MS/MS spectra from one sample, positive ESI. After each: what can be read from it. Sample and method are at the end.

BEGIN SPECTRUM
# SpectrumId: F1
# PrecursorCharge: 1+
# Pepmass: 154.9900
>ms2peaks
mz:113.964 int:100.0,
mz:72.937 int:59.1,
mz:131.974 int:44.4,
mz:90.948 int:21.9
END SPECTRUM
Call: Likely inorganic or metal-containing ion. Estimated probability 0.80. It comes off at 5.8 min.

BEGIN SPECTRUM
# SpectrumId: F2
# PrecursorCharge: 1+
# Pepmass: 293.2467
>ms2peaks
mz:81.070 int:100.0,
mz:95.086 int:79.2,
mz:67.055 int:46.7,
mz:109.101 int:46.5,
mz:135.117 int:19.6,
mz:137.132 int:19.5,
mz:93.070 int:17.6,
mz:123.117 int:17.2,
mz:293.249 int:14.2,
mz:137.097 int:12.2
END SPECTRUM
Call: Tentatively the lipid FA 18:3 methyl ester (C19H32O2, [M+H]+). Estimated probability 0.83. It comes off at 5.4 min.
Peaks: 67.055 C5H7+ | 81.070 C6H9+ | 93.070 C7H9+ | 95.086 C7H11+ | 109.101 C8H13+ | 123.117 C9H15+ | 135.117 C10H15+ | 137.097 C9H13O+ | 137.132 C10H17+ | 293.249 precursor

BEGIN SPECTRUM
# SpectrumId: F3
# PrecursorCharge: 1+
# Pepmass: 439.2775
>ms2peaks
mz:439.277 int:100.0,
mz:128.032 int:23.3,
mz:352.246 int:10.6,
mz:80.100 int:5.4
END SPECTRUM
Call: Best ion formula, uncertain: C21H40N2NaO6+. Estimated probability 0.90. It comes off at 6.0 min.
Peaks: 128.032 C3H7NNaO3+ | 352.246 C18H35NNaO4+ | 439.277 precursor

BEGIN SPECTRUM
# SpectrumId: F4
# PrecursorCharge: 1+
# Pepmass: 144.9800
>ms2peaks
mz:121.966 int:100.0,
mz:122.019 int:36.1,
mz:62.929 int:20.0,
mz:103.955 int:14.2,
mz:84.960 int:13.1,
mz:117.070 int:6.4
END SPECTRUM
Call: Likely inorganic or metal-containing ion. Estimated probability 0.80. It comes off at 5.5 min.

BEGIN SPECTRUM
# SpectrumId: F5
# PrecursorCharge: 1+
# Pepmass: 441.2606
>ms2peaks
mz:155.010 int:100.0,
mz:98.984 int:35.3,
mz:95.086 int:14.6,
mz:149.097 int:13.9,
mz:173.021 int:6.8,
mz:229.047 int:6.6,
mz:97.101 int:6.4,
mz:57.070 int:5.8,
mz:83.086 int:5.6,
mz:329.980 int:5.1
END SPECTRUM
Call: Tentatively the lipid LPG O-14:1 (C20H41O8P, [M+H]+). Estimated probability 0.67. It comes off at 5.9 min.
Peaks: 57.070 C4H9+ | 83.086 C6H11+ | 95.086 C7H11+ | 97.101 C7H13+ | 98.984 H4O4P+ | 149.097 C10H13O+ | 155.010 C3H8O5P+ | 173.021 C3H10O6P+ | 229.047 C6H14O7P+

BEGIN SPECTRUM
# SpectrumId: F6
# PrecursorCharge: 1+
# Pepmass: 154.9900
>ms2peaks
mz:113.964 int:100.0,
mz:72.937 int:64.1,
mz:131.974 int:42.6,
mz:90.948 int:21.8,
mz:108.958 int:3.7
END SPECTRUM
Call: Likely inorganic or metal-containing ion. Estimated probability 0.80. It comes off at 5.3 min.

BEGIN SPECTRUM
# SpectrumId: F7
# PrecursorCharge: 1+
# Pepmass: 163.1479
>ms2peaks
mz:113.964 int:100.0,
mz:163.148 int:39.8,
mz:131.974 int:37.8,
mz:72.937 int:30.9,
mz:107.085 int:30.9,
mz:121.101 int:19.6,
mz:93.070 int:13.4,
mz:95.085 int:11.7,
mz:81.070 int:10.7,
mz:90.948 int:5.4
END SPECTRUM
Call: Ion formula C12H19+; adduct and structure open. This scan alone may not settle the call. Much of the strong signal is not assigned to this ion. It comes off at 5.4 min.

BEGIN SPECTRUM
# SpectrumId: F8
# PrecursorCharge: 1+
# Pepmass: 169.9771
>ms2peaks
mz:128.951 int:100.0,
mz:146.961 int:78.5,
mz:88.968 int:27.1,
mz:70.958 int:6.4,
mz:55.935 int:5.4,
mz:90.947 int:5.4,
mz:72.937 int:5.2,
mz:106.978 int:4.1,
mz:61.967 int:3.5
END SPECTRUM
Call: Likely inorganic or metal-containing ion. Estimated probability 0.80. It comes off at 5.5 min.

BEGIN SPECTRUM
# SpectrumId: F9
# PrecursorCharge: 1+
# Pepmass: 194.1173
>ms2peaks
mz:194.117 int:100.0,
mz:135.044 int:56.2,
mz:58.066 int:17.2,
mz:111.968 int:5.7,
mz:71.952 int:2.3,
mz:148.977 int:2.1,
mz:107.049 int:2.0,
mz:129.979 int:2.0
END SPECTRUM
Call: [M]+ of C11H16NO2; best candidate, uncertain: (4-carboxyphenyl)methyl-trimethylazanium, C[N+](C)(C)Cc1ccc(C(=O)O)cc1. Estimated probability 0.58. It comes off at 5.9 min.
Peaks: 58.066 C3H8N+ | 135.044 C8H7O2+ | 194.117 precursor
Possible structures for C11H16NO2 [M]+ (probability): (4-carboxyphenyl)methyl-trimethylazanium, C[N+](C)(C)Cc1ccc(C(=O)O)cc1 (58%) | (3-carboxyphenyl)methyl-trimethylazanium, C[N+](C)(C)Cc1cccc(C(=O)O)c1 (6%) | not listed (36%)

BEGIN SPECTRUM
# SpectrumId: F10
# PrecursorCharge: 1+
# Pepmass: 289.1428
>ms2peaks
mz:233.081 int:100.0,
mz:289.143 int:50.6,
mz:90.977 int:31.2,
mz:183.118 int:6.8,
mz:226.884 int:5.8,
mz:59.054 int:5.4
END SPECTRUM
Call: Ion C17H21O4+, likely [M+H]+ of C17H20O4; structure open. Estimated probability 0.72. It comes off at 6.2 min.
Peaks: 233.081 C13H13O4+ | 289.143 precursor
Possible structures for C17H20O4 [M+H]+ (probability): CCCc1cc(=O)oc2cc(O)c3c(c12)OC(C)(C)CC3 (9%) | CCc1cc(=O)oc2c3c(cc(OC)c12)OC(C)(C)CC3 (5%) | 2,6-dimethoxy-5-methyl-3-(3-methylbut-2-enyl)chromen-4-one, COc1ccc2oc(OC)c(CC=C(C)C)c(=O)c2c1C (4%) | not listed (82%)

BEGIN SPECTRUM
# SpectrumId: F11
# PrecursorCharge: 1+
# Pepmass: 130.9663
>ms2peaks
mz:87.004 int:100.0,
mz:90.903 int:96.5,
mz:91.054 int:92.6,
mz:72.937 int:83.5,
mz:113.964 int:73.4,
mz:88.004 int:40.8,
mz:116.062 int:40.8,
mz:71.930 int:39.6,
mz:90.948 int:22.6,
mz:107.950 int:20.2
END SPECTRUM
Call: Likely inorganic or metal-containing ion. Estimated probability 0.80. It comes off at 6.1 min.

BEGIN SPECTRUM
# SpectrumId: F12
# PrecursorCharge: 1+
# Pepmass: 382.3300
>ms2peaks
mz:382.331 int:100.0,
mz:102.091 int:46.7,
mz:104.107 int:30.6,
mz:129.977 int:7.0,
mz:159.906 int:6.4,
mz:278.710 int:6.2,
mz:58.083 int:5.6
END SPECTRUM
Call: Best ion formula, uncertain: C23H44NO3+. This scan alone may not settle the call. Estimated probability 0.90. It comes off at 5.5 min.
Peaks: 102.091 C5H12NO+ | 104.107 C5H14NO+ | 382.331 precursor

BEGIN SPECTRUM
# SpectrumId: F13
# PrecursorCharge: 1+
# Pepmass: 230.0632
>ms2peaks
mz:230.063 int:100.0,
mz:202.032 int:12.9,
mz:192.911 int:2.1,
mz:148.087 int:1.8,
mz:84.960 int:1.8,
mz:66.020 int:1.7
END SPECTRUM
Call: Ion formula C13H12NOS+; adduct and structure open. This scan alone may not settle the call. Estimated probability 0.96. It comes off at 5.2 min.
Peaks: 202.032 C11H8NOS+ | 230.063 precursor
Possible structures for C13H11NOS [M+H]+ (probability): CCN1C(=O)c2cccc3c(S)ccc1c23 (in silico) (12%) | not listed (88%)

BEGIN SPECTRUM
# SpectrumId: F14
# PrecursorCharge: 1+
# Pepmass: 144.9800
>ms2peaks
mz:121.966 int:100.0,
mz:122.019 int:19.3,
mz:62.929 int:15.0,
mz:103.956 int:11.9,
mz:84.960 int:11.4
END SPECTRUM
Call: Likely inorganic or metal-containing ion. Estimated probability 0.80. It comes off at 6.0 min.

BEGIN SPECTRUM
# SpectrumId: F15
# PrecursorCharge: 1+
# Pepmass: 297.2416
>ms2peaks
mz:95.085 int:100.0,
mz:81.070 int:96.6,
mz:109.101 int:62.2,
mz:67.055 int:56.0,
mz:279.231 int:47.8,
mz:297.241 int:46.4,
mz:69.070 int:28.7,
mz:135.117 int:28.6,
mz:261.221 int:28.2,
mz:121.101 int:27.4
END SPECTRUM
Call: Tentatively the lipid FA 18:1;O2 (C18H34O4, [M+H-H2O]+). Estimated probability 0.55. It comes off at 5.3 min.
Peaks: 67.055 C5H7+ | 69.070 C5H9+ | 81.070 C6H9+ | 95.085 C7H11+ | 109.101 C8H13+ | 121.101 C9H13+ | 135.117 C10H15+ | 261.221 C18H29O+ | 279.231 C18H31O2+ | 297.241 precursor

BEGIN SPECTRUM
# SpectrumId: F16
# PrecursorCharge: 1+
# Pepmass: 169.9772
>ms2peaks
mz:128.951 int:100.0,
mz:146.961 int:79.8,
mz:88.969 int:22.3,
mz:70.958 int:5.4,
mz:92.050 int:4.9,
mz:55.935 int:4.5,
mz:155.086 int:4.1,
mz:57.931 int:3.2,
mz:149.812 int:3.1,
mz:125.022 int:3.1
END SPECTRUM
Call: Likely inorganic or metal-containing ion. Estimated probability 0.80. It comes off at 6.1 min.

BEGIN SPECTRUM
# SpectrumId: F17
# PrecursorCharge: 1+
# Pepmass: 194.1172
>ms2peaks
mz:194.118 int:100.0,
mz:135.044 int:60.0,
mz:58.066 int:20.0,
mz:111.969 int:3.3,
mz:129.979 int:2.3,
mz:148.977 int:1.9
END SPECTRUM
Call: [M]+ of C11H16NO2; best candidate, uncertain: (4-carboxyphenyl)methyl-trimethylazanium, C[N+](C)(C)Cc1ccc(C(=O)O)cc1. Estimated probability 0.58. It comes off at 5.4 min.
Peaks: 58.066 C3H8N+ | 135.044 C8H7O2+ | 194.118 precursor
Possible structures for C11H16NO2 [M]+ (probability): (4-carboxyphenyl)methyl-trimethylazanium, C[N+](C)(C)Cc1ccc(C(=O)O)cc1 (58%) | (3-carboxyphenyl)methyl-trimethylazanium, C[N+](C)(C)Cc1cccc(C(=O)O)c1 (6%) | not listed (36%)

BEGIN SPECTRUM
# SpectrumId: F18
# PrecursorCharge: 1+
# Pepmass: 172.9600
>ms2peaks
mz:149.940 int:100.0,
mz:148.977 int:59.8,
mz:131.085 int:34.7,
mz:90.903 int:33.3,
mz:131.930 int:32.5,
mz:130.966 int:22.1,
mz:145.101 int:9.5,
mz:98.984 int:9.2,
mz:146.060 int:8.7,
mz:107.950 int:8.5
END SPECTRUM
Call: Likely inorganic or metal-containing ion. Estimated probability 0.80. It comes off at 5.9 min.

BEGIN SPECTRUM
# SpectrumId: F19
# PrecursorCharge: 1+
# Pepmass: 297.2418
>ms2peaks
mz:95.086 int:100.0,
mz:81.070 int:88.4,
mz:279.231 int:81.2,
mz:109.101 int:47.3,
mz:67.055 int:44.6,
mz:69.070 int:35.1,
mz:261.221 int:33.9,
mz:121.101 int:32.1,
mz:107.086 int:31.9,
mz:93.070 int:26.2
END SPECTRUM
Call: Tentatively the lipid FA 18:1;O2 (C18H34O4, [M+H-H2O]+). Estimated probability 0.55. It comes off at 6.2 min.
Peaks: 67.055 C5H7+ | 69.070 C5H9+ | 81.070 C6H9+ | 93.070 C7H9+ | 95.086 C7H11+ | 107.086 C8H11+ | 109.101 C8H13+ | 121.101 C9H13+ | 261.221 C18H29O+ | 279.231 C18H31O2+

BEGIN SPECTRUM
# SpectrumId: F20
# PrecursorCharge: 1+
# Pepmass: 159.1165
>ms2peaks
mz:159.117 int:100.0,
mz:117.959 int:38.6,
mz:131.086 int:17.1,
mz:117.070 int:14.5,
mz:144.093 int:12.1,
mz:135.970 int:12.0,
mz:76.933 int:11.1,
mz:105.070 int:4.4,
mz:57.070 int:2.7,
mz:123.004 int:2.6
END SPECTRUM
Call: Ion formula C12H15+; adduct and structure open. This scan alone may not settle the call. It comes off at 5.3 min.

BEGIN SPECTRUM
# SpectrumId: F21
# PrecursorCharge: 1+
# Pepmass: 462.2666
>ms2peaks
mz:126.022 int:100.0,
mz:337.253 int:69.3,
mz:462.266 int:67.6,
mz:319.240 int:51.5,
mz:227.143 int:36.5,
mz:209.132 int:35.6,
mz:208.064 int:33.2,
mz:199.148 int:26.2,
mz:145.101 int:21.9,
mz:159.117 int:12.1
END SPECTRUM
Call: Best ion formula, uncertain: C26H40NO4S+. Estimated probability 0.64. It comes off at 5.6 min.
Peaks: 126.022 C2H8NO3S+ | 145.101 C11H13+ | 159.117 C12H15+ | 199.148 C15H19+ | 208.064 C7H14NO4S+ | 209.132 C16H17+ | 227.143 C16H19O+ | 337.253 C24H33O+ | 462.266 precursor

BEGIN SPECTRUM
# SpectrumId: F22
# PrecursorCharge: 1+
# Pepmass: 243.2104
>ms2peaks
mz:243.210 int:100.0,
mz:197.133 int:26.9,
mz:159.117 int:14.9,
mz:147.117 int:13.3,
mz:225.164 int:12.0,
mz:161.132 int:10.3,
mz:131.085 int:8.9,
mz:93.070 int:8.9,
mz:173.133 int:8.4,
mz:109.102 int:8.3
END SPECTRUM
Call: Best ion formula, uncertain: C18H27+. Estimated probability 0.56. It comes off at 5.4 min.
Peaks: 93.070 C7H9+ | 109.102 C8H13+ | 131.085 C10H11+ | 147.117 C11H15+ | 159.117 C12H15+ | 161.132 C12H17+ | 173.133 C13H17+ | 243.210 precursor

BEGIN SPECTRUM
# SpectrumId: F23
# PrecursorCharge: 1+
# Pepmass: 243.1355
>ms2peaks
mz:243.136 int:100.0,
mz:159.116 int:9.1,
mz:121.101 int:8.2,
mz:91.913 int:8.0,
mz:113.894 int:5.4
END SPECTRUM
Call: Best ion formula, uncertain: C14H20NaO2+. This scan alone may not settle the call. Estimated probability 0.74. It comes off at 6.1 min.
Peaks: 121.101 C9H13+ | 159.116 C12H15+ | 243.136 precursor

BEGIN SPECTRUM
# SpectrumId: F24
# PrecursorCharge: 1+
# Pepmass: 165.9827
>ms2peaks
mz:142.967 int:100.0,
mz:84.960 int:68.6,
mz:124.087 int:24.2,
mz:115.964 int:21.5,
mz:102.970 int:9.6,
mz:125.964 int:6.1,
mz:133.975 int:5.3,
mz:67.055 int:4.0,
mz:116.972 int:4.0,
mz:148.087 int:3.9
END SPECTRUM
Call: Likely inorganic or metal-containing ion. Estimated probability 0.80. It comes off at 5.8 min.

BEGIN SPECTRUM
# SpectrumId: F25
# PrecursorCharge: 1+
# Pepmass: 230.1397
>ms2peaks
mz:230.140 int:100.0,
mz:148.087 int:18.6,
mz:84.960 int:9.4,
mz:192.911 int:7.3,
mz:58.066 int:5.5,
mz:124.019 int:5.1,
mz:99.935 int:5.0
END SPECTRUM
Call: Best ion formula, uncertain: C12H16N5+. This scan alone may not settle the call. Estimated probability 0.70. It comes off at 5.5 min.
Peaks: 58.066 C3H8N+ | 148.087 C8H10N3+ | 230.140 precursor

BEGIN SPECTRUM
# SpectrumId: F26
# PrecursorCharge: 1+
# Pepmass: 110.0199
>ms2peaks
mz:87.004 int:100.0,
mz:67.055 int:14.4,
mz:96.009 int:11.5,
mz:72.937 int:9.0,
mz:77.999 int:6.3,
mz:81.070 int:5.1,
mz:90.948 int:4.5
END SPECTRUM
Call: Not annotated. It comes off at 5.8 min.

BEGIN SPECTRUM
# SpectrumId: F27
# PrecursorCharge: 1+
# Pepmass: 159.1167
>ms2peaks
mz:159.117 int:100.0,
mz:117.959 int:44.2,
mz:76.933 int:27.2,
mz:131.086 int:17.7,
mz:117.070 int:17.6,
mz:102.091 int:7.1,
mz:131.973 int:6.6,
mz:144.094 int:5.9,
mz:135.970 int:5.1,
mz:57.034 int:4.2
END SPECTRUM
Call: Ion formula C12H15+; adduct and structure open. This scan alone may not settle the call. It comes off at 5.8 min.

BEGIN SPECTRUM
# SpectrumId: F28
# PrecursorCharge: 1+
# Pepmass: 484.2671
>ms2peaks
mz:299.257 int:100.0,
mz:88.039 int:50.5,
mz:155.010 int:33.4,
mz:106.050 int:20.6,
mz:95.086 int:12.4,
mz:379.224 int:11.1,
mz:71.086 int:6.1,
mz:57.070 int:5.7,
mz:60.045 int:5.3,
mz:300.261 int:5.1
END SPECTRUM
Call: Tentatively the lipid LPS 15:0 (C21H42NO9P, [M+H]+). Estimated probability 0.59. It comes off at 5.7 min.
Peaks: 57.070 C4H9+ | 60.045 C2H6NO+ | 71.086 C5H11+ | 88.039 C3H6NO2+ | 95.086 C7H11+ | 106.050 C3H8NO3+ | 155.010 C3H8O5P+ | 299.257 C18H35O3+ | 379.224 C18H36O6P+

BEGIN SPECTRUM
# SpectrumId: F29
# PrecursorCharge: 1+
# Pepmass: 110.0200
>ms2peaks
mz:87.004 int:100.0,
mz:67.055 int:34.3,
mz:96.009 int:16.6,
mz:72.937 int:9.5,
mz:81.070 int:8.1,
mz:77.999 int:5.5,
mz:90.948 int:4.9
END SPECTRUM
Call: Reads as magnesium adduct ion (MgC2H4N3O+). This scan alone may not settle the call. Estimated probability 0.90. It comes off at 5.3 min.

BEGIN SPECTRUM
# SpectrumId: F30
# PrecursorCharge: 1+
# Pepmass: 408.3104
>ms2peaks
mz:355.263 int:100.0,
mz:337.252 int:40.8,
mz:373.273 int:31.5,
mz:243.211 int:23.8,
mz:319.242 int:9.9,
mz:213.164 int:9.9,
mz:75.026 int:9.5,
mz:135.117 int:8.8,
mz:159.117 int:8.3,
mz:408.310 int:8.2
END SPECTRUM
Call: Tentatively 7alpha-hydroxy-3-oxo-5beta-cholan-24-oate, CC(CCC(=O)O)C1CCC2C3C(O)CC4CC(=O)CCC4(C)C3CCC12C or a related isomer (C24H38O4, [M+NH4]+). Estimated probability 0.67. It comes off at 5.8 min.
Peaks: 135.117 C10H15+ | 159.117 C12H15+ | 213.164 C16H21+ | 243.211 C18H27+ | 319.242 C24H31+ | 337.252 C24H33O+ | 355.263 C24H35O2+ | 373.273 C24H37O3+ | 408.310 precursor
Possible structures for C24H38O4 [M+NH4]+ (probability): Apocholic acid, CC(CCC(=O)O)C1CCC2=C3CCC4CC(O)CCC4(C)C3CC(O)C21C (30%) | 7alpha-hydroxy-3-oxo-5beta-cholan-24-oate, CC(CCC(=O)O)C1CCC2C3C(O)CC4CC(=O)CCC4(C)C3CCC12C (12%) | not listed (58%)

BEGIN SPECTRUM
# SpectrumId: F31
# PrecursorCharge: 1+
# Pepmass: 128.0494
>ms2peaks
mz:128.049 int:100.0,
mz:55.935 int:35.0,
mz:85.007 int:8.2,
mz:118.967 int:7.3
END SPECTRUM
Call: Best ion formula, uncertain: C9H6N+. Another ion of the same compound would help confirm this. It comes off at 5.9 min.

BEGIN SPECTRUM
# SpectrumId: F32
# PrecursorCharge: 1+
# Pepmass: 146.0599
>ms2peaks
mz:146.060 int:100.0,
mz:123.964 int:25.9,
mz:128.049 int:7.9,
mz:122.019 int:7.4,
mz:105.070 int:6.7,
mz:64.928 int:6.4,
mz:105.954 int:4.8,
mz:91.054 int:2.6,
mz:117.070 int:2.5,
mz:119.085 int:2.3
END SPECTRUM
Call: Ion formula C9H8NO+; adduct and structure open. It comes off at 5.5 min.

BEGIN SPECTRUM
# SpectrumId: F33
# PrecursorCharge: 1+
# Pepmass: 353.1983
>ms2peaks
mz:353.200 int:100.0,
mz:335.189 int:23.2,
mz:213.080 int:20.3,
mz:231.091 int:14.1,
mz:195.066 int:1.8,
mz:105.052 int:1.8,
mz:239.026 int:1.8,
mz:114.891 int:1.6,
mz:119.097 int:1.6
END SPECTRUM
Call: Likely metal adduct ion. Estimated probability 0.64. It comes off at 5.3 min.

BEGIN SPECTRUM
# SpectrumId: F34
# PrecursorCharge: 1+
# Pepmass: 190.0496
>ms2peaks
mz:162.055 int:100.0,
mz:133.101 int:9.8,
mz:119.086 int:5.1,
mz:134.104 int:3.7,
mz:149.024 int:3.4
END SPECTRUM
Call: [M+H]+ of C10H7NO3; best candidate, uncertain: Kynurenic acid, O=C(O)c1cc(=O)c2ccccc2[nH]1. Estimated probability 0.55. It comes off at 5.6 min.
Peaks: 162.055 C9H8NO2+
Possible structures for C10H7NO3 [M+H]+ (probability): Kynurenic acid, O=C(O)c1cc(=O)c2ccccc2[nH]1 (55%) | not listed (45%)

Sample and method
Species: Mus musculus
MS platform: Q Exactive
Study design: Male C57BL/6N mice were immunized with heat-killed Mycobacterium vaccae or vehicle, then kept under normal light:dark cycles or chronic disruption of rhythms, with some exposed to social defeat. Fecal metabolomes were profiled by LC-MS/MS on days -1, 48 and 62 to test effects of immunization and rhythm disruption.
Sample: social defeat: SHC; setting: normal light:dark cycle; time: day 48; method: C18 reverse phase, positive mode, Q Exactive; material: feces; latitude and longitude as deposited: 40.10 N, 107.25 W; strain: C57BL/6N; treatment: heat-killed Mycobacterium vaccae immunization (vs vehicle)
Data set: ONR Primary - Stool
